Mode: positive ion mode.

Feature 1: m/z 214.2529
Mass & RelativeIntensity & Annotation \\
57.0703 & 2 & C4H9+ \\
119.0698 & 2 &  \\
214.2530 & 100 & C14H32N+ (precursor) \\
Result: The ion is C14H32N+. This scan alone may not settle the call. RT 1371 s.

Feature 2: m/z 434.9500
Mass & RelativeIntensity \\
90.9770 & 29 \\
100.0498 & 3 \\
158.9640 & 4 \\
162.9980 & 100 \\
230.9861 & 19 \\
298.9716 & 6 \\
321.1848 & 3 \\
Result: Reads as inorganic or metal-containing ion. RT 1372 s.

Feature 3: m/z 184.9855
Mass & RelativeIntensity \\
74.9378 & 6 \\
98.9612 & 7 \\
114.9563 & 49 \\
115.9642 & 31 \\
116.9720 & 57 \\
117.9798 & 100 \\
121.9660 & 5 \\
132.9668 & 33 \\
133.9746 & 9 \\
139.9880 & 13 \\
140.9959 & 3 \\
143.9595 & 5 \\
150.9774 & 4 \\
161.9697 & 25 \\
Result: Reads as inorganic or metal-containing ion. RT 1371 s.

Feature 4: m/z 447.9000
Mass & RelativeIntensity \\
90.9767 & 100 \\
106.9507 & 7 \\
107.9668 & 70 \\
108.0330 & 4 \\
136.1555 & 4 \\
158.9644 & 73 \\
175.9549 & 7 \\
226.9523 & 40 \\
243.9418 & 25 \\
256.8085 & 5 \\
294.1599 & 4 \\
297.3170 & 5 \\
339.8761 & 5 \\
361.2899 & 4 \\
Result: Reads as inorganic or metal-containing ion. RT 1362 s.

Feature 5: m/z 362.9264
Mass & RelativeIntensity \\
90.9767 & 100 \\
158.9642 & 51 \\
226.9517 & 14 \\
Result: Likely salt cluster ion: C5H5O10Na6+. RT 1373 s.

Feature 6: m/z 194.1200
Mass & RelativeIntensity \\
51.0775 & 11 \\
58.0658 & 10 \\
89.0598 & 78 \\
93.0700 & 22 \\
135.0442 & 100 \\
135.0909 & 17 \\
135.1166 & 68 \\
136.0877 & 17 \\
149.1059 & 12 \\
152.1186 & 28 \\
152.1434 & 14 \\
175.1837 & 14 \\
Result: Small ions: 89.0598 C4H9O2+, 58.0658 C3H8N+. RT 1369 s.

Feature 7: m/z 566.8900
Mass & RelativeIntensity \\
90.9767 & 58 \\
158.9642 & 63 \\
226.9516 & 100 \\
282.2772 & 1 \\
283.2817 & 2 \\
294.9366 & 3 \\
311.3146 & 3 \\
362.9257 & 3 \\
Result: Reads as inorganic or metal-containing ion. RT 1367 s.

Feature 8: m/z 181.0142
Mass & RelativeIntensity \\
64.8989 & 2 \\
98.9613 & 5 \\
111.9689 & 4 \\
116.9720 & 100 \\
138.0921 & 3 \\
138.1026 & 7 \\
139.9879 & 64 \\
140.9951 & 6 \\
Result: Reads as inorganic or metal-containing ion. RT 1372 s.

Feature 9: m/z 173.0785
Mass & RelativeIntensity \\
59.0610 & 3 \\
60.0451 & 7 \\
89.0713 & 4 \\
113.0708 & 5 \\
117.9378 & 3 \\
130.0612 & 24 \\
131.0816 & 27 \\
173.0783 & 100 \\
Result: Small ions: 131.0816 C5H11N2O2+, 113.0708 C5H9N2O+. RT 1367 s.

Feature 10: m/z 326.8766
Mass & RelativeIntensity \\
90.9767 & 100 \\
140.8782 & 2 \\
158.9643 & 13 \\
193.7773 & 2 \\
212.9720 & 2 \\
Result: Likely salt cluster ion: C2H6O6Cl2Na4K+. RT 1372 s.

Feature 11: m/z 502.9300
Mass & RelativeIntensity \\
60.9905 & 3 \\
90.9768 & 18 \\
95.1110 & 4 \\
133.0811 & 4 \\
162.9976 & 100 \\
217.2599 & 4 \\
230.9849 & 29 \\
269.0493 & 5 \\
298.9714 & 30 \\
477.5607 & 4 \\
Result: Reads as inorganic or metal-containing ion. RT 1374 s.

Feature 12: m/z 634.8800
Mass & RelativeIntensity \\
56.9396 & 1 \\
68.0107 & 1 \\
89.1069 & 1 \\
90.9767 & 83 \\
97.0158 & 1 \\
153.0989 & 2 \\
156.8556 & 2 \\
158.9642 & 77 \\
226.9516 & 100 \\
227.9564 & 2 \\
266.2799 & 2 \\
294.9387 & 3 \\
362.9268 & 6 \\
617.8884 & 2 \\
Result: Reads as inorganic or metal-containing ion. RT 1364 s.

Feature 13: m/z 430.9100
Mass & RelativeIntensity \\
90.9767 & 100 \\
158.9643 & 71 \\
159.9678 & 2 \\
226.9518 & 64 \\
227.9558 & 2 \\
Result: Reads as inorganic or metal-containing ion. RT 1375 s.

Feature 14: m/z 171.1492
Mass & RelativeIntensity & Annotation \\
59.0611 & 5 & C2H7N2+ \\
62.9822 & 8 &  \\
67.0789 & 4 &  \\
72.0447 & 55 & C3H6NO+ loss of C6H13N \\
74.9663 & 4 &  \\
83.0856 & 8 & C6H11+ loss of C3H8N2O \\
85.0761 & 4 & C4H9N2+ loss of C5H10O \\
89.0710 & 90 & C3H9N2O+ loss of C6H10 \\
97.0682 & 4 &  \\
101.0711 & 5 & C4H9N2O+ loss of C5H10 \\
120.1493 & 4 &  \\
130.0612 & 47 &  \\
130.1593 & 5 &  \\
171.1494 & 100 & C9H19N2O+ (precursor) \\
Result: Tentatively 3-Cyclohexyl-1,1-dimethylurea, CN(C)C(=O)NC1CCCCC1 (C9H18N2O, [M+H]+). RT 1379 s.
Structure candidates for C9H18N2O [M+H]+, most likely first: 3-Cyclohexyl-1,1-dimethylurea, CN(C)C(=O)NC1CCCCC1, p=0.51 | not listed, p=0.49

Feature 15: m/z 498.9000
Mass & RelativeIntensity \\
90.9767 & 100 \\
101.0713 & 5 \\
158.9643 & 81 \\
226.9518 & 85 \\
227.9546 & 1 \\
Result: Likely salt cluster ion: C7H3O10F6Na6+. RT 1376 s.

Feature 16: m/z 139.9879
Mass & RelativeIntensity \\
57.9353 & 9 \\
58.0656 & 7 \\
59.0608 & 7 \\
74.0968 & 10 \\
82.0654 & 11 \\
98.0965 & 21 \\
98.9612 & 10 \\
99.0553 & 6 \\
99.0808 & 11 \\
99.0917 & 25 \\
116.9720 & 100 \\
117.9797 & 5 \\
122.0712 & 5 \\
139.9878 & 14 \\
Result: Likely nickel adduct ion: NiC4H6N2+. RT 1364 s.

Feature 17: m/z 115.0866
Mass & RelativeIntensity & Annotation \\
56.0500 & 29 & C3H6N+ loss of C2H5NO \\
57.0341 & 3 &  \\
59.0609 & 32 & C2H7N2+ loss of C3H4O \\
60.0449 & 10 & C2H6NO+ loss of C3H5N \\
70.0655 & 4 &  \\
72.0812 & 4 &  \\
73.0764 & 100 & C3H9N2+ loss of C2H2O \\
74.0603 & 13 & C3H8NO+ loss of C2H3N \\
74.0796 & 2 &  \\
74.0968 & 12 &  \\
115.0869 & 9 & C5H11N2O+ (precursor) \\
Result: Ion C5H11N2O+, likely [M+H]+ of C5H10N2O; structure open. RT 1380 s.
Structure candidates for C5H10N2O [M+H]+, most likely first: N-(1-aminopropylidene)acetamide, CCC(N)=NC(C)=O, p=0.12 | N-ethanimidoyl-N-methylacetamide, CC(=N)N(C)C(C)=O, p=0.05 | not listed, p=0.83

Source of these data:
Instrument: Q-Exactive plus
Dose: concentration level 2
Material: NIH standard mixture
Method: MS1 resolution 35K, TOP4
Run type: standard
Dataset: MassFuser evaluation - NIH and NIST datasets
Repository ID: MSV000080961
